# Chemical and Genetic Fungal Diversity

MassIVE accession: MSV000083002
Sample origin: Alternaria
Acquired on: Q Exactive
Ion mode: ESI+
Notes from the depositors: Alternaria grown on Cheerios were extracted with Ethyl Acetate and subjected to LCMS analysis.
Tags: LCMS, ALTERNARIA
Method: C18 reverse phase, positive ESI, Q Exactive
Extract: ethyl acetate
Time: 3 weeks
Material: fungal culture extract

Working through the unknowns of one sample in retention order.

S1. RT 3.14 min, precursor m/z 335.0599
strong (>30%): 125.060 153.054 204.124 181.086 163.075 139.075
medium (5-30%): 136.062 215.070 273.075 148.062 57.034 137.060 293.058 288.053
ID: Small ions: 153.054 C8H9O3+, 148.062 C6H6N5+, 137.060 C8H9O2+, 125.060 C7H9O2+, 57.034 C3H5O+.

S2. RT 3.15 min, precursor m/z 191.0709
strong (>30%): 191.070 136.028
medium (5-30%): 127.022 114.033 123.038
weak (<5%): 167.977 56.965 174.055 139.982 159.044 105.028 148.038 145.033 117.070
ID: Likely calcium adduct ion: CaC6H14N3Na+. Estimated probability 0.52.

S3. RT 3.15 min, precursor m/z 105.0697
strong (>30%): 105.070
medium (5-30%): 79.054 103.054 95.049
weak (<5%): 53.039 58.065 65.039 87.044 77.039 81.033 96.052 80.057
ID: The ion is C8H9+.
